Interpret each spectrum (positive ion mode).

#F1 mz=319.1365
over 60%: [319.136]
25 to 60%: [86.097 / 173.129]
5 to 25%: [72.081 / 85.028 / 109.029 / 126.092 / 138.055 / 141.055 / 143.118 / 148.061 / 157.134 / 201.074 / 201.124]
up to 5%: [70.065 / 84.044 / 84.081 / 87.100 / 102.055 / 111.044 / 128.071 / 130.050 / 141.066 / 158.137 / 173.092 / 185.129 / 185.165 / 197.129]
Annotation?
Low-mass fragments fit 173.129 C8H17N2O2+, 173.092 C7H13N2O3+, 157.134 C8H17N2O+, 148.061 C5H10NO4+, 143.118 C7H15N2O+, 141.066 C6H9N2O2+, 141.055 C7H9O3+, 138.055 C7H8NO2+, 130.050 C5H8NO3+, 128.071 C6H10NO2+, 126.092 C7H12NO+, 111.044 C6H7O2+, 109.029 C6H5O2+, 102.055 C4H8NO2+, 86.097 C5H12N+, 85.028 C4H5O2+, 84.081 C5H10N+, 84.044 C4H6NO+, 72.081 C4H10N+, 70.065 C4H8N+. Retention time: 0.5 min.

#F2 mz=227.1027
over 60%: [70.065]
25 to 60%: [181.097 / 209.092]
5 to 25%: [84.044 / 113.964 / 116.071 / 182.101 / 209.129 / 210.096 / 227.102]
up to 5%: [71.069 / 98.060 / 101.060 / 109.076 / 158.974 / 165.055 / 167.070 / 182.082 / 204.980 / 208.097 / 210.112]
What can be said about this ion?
Likely Cyclo(Pro-Glu), O=C(O)CCC1NC(=O)C2CCCN2C1=O or a close isomer (C10H14N2O4, [M+H]+). Class: Carboxylic acids and derivatives. Estimated probability 0.74. Retention time: 0.5 min.
Peak assignments: m/z 227.102 C10H15N2O4+ (precursor); m/z 209.092 C10H13N2O3+; m/z 181.097 C9H13N2O2+; m/z 116.071 C5H10NO2+; m/z 84.044 C4H6NO+; m/z 70.065 C4H8N+
Candidates for C10H14N2O4 [M+H]+, with the chance of each: Cyclo(Pro-Glu), O=C(O)CCC1NC(=O)C2CCCN2C1=O (0.74); none of these (0.26)

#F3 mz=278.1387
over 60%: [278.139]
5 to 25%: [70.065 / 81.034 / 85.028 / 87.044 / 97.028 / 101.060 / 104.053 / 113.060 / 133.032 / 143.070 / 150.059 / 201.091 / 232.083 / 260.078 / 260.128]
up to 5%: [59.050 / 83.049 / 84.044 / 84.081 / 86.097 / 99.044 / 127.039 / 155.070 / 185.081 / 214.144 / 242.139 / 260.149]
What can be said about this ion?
Likely formula C15H19NO4 ([M+H]+, ion C15H20NO4+). Estimated probability 0.80. Retention time: 0.5 min.
Peak assignments: m/z 278.139 C15H20NO4+ (precursor); m/z 260.128 C15H18NO3+; m/z 201.091 C13H13O2+; m/z 185.081 C9H13O4+; m/z 155.070 C8H11O3+; m/z 143.070 C7H11O3+; m/z 127.039 C6H7O3+; m/z 113.060 C6H9O2+; m/z 101.060 C5H9O2+; m/z 99.044 C5H7O2+; m/z 97.028 C5H5O2+; m/z 87.044 C4H7O2+; m/z 86.097 C5H12N+; m/z 85.028 C4H5O2+; m/z 84.081 C5H10N+; m/z 84.044 C4H6NO+; m/z 83.049 C5H7O+; m/z 81.034 C5H5O+; m/z 70.065 C4H8N+; m/z 59.050 C3H7O+

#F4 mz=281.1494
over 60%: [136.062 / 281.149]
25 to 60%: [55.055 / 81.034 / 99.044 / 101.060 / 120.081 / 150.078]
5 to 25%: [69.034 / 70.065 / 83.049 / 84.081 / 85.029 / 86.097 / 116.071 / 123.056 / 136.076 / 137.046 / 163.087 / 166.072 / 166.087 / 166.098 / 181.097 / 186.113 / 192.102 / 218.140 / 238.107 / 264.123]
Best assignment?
Likely formula C14H20N2O4 ([M+H]+, ion C14H21N2O4+). This scan alone may not settle the call. Estimated probability 0.85. Retention time: 0.5 min.
Peak assignments: m/z 281.149 C14H21N2O4+ (precursor); m/z 264.123 C14H18NO4+; m/z 238.107 C12H16NO4+; m/z 192.102 C11H14NO2+; m/z 186.113 C9H16NO3+; m/z 181.097 C9H13N2O2+; m/z 166.087 C9H12NO2+; m/z 163.087 C9H11N2O+; m/z 136.076 C8H10NO+; m/z 123.056 C6H7N2O+; m/z 120.081 C8H10N+; m/z 116.071 C5H10NO2+; m/z 101.060 C5H9O2+; m/z 99.044 C5H7O2+; m/z 86.097 C5H12N+; m/z 85.029 C4H5O2+; m/z 84.081 C5H10N+; m/z 83.049 C5H7O+; m/z 81.034 C5H5O+; m/z 70.065 C4H8N+; m/z 69.034 C4H5O+; m/z 55.055 C4H7+
Candidates for C14H20N2O4 [M+H]+, with the chance of each: Val-Tyr, CC(C)C(N)C(=O)NC(Cc1ccc(O)cc1)C(=O)O (0.17); Tyrosyl-Valine, CC(C)C(NC(=O)C(N)Cc1ccc(O)cc1)C(=O)O (0.09); none of these (0.74)

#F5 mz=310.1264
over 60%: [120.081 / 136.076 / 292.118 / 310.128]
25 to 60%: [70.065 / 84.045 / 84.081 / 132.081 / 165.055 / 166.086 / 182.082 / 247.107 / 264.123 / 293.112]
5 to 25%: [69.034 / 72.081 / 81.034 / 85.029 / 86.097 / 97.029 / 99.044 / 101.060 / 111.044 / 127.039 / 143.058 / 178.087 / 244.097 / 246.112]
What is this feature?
Likely formula C15H19NO6 ([M+H]+, ion C15H20NO6+). Estimated probability 0.71. Retention time: 0.5 min.
Peak assignments: m/z 310.128 C15H20NO6+ (precursor); m/z 292.118 C15H18NO5+; m/z 264.123 C14H18NO4+; m/z 246.112 C14H16NO3+; m/z 244.097 C14H14NO3+; m/z 182.082 C9H12NO3+; m/z 178.087 C10H12NO2+; m/z 166.086 C9H12NO2+; m/z 165.055 C9H9O3+; m/z 136.076 C8H10NO+; m/z 132.081 C9H10N+; m/z 127.039 C6H7O3+; m/z 120.081 C8H10N+; m/z 111.044 C6H7O2+; m/z 101.060 C5H9O2+; m/z 99.044 C5H7O2+; m/z 97.029 C5H5O2+; m/z 86.097 C5H12N+; m/z 85.029 C4H5O2+; m/z 84.081 C5H10N+; m/z 84.045 C4H6NO+; m/z 81.034 C5H5O+; m/z 72.081 C4H10N+; m/z 70.065 C4H8N+; m/z 69.034 C4H5O+

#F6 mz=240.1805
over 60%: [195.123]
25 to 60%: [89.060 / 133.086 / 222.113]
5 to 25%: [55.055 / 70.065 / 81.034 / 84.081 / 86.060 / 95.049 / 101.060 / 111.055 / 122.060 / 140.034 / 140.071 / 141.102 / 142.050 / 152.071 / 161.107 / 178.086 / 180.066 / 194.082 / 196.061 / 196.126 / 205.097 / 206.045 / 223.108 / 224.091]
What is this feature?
Likely formula C10H22O5 ([M+NH4]+, ion C10H26NO5+). Class: Organooxygen compounds. This scan alone may not settle the call. Estimated probability 0.88. Retention time: 0.6 min.
Peak assignments: m/z 195.123 C8H19O5+; m/z 101.060 C5H9O2+; m/z 95.049 C6H7O+; m/z 89.060 C4H9O2+; m/z 81.034 C5H5O+; m/z 55.055 C4H7+
Candidates for C10H22O5 [M+NH4]+, with the chance of each: 3,6,9,12-Tetraoxatetradecan-1-ol, CCOCCOCCOCCOCCO (0.39); none of these (0.61)

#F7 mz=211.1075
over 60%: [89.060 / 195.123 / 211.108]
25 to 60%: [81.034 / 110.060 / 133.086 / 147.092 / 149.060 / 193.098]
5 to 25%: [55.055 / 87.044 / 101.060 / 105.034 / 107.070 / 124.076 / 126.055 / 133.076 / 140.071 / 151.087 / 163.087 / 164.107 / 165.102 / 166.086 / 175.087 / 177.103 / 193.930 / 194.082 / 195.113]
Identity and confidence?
Likely formula C10H14N2O3 ([M+H]+, ion C10H15N2O3+). Estimated probability 0.72. Retention time: 0.6 min.
Peak assignments: m/z 211.108 C10H15N2O3+ (precursor); m/z 194.082 C10H12NO3+; m/z 193.098 C10H13N2O2+; m/z 175.087 C10H11N2O+; m/z 166.086 C9H12NO2+; m/z 165.102 C9H13N2O+; m/z 163.087 C9H11N2O+; m/z 151.087 C8H11N2O+; m/z 149.060 C9H9O2+; m/z 147.092 C9H11N2+; m/z 140.071 C7H10NO2+; m/z 133.086 C6H13O3+; m/z 133.076 C8H9N2+; m/z 126.055 C6H8NO2+; m/z 124.076 C7H10NO+; m/z 110.060 C6H8NO+; m/z 107.070 C4H11O3+; m/z 105.034 C7H5O+; m/z 101.060 C5H9O2+; m/z 89.060 C4H9O2+; m/z 87.044 C4H7O2+; m/z 81.034 C5H5O+; m/z 55.055 C4H7+

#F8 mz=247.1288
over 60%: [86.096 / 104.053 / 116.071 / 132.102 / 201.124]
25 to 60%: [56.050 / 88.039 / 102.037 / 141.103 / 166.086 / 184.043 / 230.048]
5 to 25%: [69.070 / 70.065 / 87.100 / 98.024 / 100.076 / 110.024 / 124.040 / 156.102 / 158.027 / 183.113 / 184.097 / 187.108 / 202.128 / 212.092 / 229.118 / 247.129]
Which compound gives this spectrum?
[M+H]+ of C10H18N2O5; a weak lead is Asp-Ile, CCC(C)C(NC(=O)C(N)CC(=O)O)C(=O)O or something close to it. Class: Carboxylic acids and derivatives. Estimated probability 0.61. Retention time: 0.6 min.
Peak assignments: m/z 247.129 C10H19N2O5+ (precursor); m/z 229.118 C10H17N2O4+; m/z 212.092 C10H14NO4+; m/z 201.124 C9H17N2O3+; m/z 187.108 C8H15N2O3+; m/z 184.097 C9H14NO3+; m/z 183.113 C9H15N2O2+; m/z 166.086 C9H12NO2+; m/z 156.102 C8H14NO2+; m/z 141.103 C7H13N2O+; m/z 132.102 C6H14NO2+; m/z 124.040 C6H6NO2+; m/z 116.071 C5H10NO2+; m/z 110.024 C5H4NO2+; m/z 100.076 C5H10NO+; m/z 98.024 C4H4NO2+; m/z 88.039 C3H6NO2+; m/z 86.096 C5H12N+; m/z 70.065 C4H8N+; m/z 69.070 C5H9+; m/z 56.050 C3H6N+
Candidates for C10H18N2O5 [M+H]+, with the chance of each: Asp-Ile, CCC(C)C(NC(=O)C(N)CC(=O)O)C(=O)O (0.61); aspartylleucine, CC(C)CC(NC(=O)C(N)CC(=O)O)C(=O)O (0.11); none of these (0.28)

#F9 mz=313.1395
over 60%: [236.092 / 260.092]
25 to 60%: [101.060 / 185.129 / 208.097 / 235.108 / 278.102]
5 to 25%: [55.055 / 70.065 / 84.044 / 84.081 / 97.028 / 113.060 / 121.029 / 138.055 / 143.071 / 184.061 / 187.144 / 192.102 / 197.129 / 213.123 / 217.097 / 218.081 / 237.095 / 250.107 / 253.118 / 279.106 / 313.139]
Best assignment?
Likely formula C14H17NO6 ([M+NH4]+, ion C14H21N2O6+). This scan alone may not settle the call. Estimated probability 0.73. Retention time: 0.6 min.
Peak assignments: m/z 313.139 C14H21N2O6+ (precursor); m/z 278.102 C14H16NO5+; m/z 260.092 C14H14NO4+; m/z 253.118 C12H17N2O4+; m/z 250.107 C13H16NO4+; m/z 236.092 C12H14NO4+; m/z 235.108 C12H15N2O3+; m/z 218.081 C12H12NO3+; m/z 217.097 C12H13N2O2+; m/z 213.123 C10H17N2O3+; m/z 208.097 C11H14NO3+; m/z 197.129 C10H17N2O2+; m/z 192.102 C11H14NO2+; m/z 185.129 C9H17N2O2+; m/z 184.061 C8H10NO4+; m/z 143.071 C7H11O3+; m/z 138.055 C7H8NO2+; m/z 121.029 C7H5O2+; m/z 113.060 C6H9O2+; m/z 101.060 C5H9O2+; m/z 97.028 C5H5O2+; m/z 84.081 C5H10N+; m/z 84.044 C4H6NO+; m/z 70.065 C4H8N+; m/z 55.055 C4H7+

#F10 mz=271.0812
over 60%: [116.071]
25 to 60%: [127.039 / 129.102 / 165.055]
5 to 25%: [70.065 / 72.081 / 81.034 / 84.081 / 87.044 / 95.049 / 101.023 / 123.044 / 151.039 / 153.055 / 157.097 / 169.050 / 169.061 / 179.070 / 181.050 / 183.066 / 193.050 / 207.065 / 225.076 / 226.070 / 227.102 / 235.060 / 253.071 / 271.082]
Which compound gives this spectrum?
Neutral losses: H2O to 253.071, 2 H2O to 235.060, CH2O2 to 225.076, CH2O2 + H2O to 207.065. Low-mass fragments fit 169.061 C7H9N2O3+, 169.050 C8H9O4+, 153.055 C8H9O3+, 127.039 C6H7O3+, 123.044 C7H7O2+, 116.071 C5H10NO2+, 101.023 C4H5O3+, 95.049 C6H7O+, 87.044 C4H7O2+, 84.081 C5H10N+, 81.034 C5H5O+, 70.065 C4H8N+. Retention time: 0.6 min.

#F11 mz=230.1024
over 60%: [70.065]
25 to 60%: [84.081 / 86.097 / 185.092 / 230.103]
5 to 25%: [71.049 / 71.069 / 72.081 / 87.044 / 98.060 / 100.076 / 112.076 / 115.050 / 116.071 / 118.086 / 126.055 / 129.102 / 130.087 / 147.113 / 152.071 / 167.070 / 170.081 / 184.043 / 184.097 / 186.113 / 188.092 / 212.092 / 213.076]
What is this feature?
Likely formula C10H15NO5 ([M+H]+, ion C10H16NO5+). Class: Carboxylic acids and derivatives. Estimated probability 0.81. Retention time: 0.6 min.
Peak assignments: m/z 230.103 C10H16NO5+ (precursor); m/z 213.076 C10H13O5+; m/z 212.092 C10H14NO4+; m/z 188.092 C8H14NO4+; m/z 186.113 C9H16NO3+; m/z 184.097 C9H14NO3+; m/z 170.081 C8H12NO3+; m/z 167.070 C9H11O3+; m/z 152.071 C8H10NO2+; m/z 130.087 C6H12NO2+; m/z 126.055 C6H8NO2+; m/z 118.086 C5H12NO2+; m/z 116.071 C5H10NO2+; m/z 112.076 C6H10NO+; m/z 100.076 C5H10NO+; m/z 98.060 C5H8NO+; m/z 87.044 C4H7O2+; m/z 86.097 C5H12N+; m/z 84.081 C5H10N+; m/z 72.081 C4H10N+; m/z 71.049 C4H7O+; m/z 70.065 C4H8N+

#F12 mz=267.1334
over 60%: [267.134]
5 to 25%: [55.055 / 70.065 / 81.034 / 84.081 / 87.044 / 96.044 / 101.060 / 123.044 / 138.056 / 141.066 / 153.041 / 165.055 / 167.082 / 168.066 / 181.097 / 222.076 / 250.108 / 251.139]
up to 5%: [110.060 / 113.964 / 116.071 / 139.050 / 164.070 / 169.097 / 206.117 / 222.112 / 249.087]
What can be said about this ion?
Ion formula probably C13H19N2O4+. This scan alone may not settle the call. Estimated probability 0.76. Retention time: 0.6 min.
Peak assignments: m/z 267.134 C13H19N2O4+ (precursor); m/z 250.108 C13H16NO4+; m/z 222.112 C12H16NO3+; m/z 222.076 C11H12NO4+; m/z 206.117 C12H16NO2+; m/z 181.097 C9H13N2O2+; m/z 169.097 C8H13N2O2+; m/z 168.066 C8H10NO3+; m/z 167.082 C8H11N2O2+; m/z 165.055 C9H9O3+; m/z 164.070 C9H10NO2+; m/z 141.066 C6H9N2O2+; m/z 139.050 C6H7N2O2+; m/z 138.056 C7H8NO2+; m/z 123.044 C7H7O2+; m/z 116.071 C5H10NO2+; m/z 110.060 C6H8NO+; m/z 101.060 C5H9O2+; m/z 96.044 C5H6NO+; m/z 87.044 C4H7O2+; m/z 84.081 C5H10N+; m/z 81.034 C5H5O+; m/z 70.065 C4H8N+; m/z 55.055 C4H7+

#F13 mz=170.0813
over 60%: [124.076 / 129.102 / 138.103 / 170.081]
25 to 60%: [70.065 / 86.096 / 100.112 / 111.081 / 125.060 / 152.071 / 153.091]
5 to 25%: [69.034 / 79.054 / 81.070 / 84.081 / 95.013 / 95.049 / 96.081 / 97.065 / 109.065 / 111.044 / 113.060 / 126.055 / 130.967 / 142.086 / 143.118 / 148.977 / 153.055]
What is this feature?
The ion is C8H12NO3+. Estimated probability 0.99. Retention time: 0.6 min.
Peak assignments: m/z 170.081 C8H12NO3+ (precursor); m/z 153.055 C8H9O3+; m/z 152.071 C8H10NO2+; m/z 142.086 C7H12NO2+; m/z 126.055 C6H8NO2+; m/z 125.060 C7H9O2+; m/z 124.076 C7H10NO+; m/z 113.060 C6H9O2+; m/z 111.081 C7H11O+; m/z 111.044 C6H7O2+; m/z 109.065 C7H9O+; m/z 97.065 C6H9O+; m/z 96.081 C6H10N+; m/z 95.049 C6H7O+; m/z 95.013 C5H3O2+; m/z 86.096 C5H12N+; m/z 84.081 C5H10N+; m/z 81.070 C6H9+; m/z 79.054 C6H7+; m/z 70.065 C4H8N+; m/z 69.034 C4H5O+

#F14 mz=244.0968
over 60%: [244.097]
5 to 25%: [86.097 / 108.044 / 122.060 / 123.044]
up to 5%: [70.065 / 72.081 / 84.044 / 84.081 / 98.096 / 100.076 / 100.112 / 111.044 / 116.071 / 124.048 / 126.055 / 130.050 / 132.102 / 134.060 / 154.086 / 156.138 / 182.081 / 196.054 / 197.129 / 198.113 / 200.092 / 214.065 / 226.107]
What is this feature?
Likely formula C14H13NO3 ([M+H]+, ion C14H14NO3+). Estimated probability 0.74. Retention time: 0.7 min.
Peak assignments: m/z 244.097 C14H14NO3+ (precursor); m/z 134.060 C8H8NO+; m/z 130.050 C5H8NO3+; m/z 126.055 C6H8NO2+; m/z 123.044 C7H7O2+; m/z 122.060 C7H8NO+; m/z 111.044 C6H7O2+; m/z 108.044 C6H6NO+; m/z 84.044 C4H6NO+; m/z 70.065 C4H8N+

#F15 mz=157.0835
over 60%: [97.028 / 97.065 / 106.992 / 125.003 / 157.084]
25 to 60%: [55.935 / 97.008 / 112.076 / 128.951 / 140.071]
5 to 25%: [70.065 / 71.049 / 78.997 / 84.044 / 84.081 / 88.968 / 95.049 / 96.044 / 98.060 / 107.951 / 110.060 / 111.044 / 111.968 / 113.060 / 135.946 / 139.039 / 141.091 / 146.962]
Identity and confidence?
Low-mass fragments fit 113.060 C6H9O2+, 112.076 C6H10NO+, 111.044 C6H7O2+, 110.060 C6H8NO+, 98.060 C5H8NO+, 97.028 C5H5O2+, 96.044 C5H6NO+, 84.081 C5H10N+, 84.044 C4H6NO+. Retention time: 0.7 min.

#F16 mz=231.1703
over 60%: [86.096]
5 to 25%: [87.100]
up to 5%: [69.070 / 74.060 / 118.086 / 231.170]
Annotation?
[M+H]+ of C11H22N2O3; a weak lead is H-Ile-Val-OH, CCC(C)C(N)C(=O)NC(C(=O)O)C(C)C or something close to it. Class: Carboxylic acids and derivatives. Estimated probability 0.52. Retention time: 0.7 min.
Peak assignments: m/z 231.170 C11H23N2O3+ (precursor); m/z 86.096 C5H12N+; m/z 69.070 C5H9+
Candidates for C11H22N2O3 [M+H]+, with the chance of each: H-Ile-Val-OH, CCC(C)C(N)C(=O)NC(C(=O)O)C(C)C (0.52); Leucylvaline, CC(C)CC(N)C(=O)NC(C(=O)O)C(C)C (0.06); none of these (0.42)

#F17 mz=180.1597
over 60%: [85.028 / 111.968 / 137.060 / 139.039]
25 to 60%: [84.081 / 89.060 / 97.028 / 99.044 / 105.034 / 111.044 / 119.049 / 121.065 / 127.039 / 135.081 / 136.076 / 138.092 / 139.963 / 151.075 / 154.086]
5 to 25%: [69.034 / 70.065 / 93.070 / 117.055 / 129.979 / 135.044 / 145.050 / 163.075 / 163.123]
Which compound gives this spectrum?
Not annotated. Retention time: 0.7 min.

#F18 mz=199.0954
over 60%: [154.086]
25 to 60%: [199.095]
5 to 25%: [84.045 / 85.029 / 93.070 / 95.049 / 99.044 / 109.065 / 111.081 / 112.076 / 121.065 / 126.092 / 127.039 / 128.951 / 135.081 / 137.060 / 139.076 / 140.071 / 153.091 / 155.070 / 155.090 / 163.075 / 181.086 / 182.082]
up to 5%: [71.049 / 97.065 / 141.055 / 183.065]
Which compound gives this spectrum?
Neutral losses: H2O to 181.086, C2H4O2 to 139.076, CH2O2 + H2O to 135.081. Low-mass fragments fit 155.070 C8H11O3+, 154.086 C8H12NO2+, 140.071 C7H10NO2+, 137.060 C8H9O2+, 135.081 C9H11O+, 127.039 C6H7O3+, 126.092 C7H12NO+, 121.065 C8H9O+, 111.081 C7H11O+, 109.065 C7H9O+, 99.044 C5H7O2+, 95.049 C6H7O+, 93.070 C7H9+, 85.029 C4H5O2+. Retention time: 0.7 min.

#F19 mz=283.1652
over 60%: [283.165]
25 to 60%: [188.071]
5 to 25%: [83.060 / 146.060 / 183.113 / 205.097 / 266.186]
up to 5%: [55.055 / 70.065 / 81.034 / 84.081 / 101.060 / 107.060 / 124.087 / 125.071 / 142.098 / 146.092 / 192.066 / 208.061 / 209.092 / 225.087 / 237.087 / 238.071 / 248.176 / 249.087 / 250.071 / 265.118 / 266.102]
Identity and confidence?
Ion formula probably C14H23N2O4+. This scan alone may not settle the call. Estimated probability 0.84. Retention time: 0.7 min.
Peak assignments: m/z 283.165 C14H23N2O4+ (precursor); m/z 225.087 C10H13N2O4+; m/z 209.092 C10H13N2O3+; m/z 205.097 C11H13N2O2+; m/z 188.071 C11H10NO2+; m/z 183.113 C9H15N2O2+; m/z 146.060 C9H8NO+; m/z 125.071 C6H9N2O+; m/z 107.060 C6H7N2+; m/z 101.060 C5H9O2+; m/z 84.081 C5H10N+; m/z 83.060 C4H7N2+; m/z 81.034 C5H5O+; m/z 70.065 C4H8N+; m/z 55.055 C4H7+
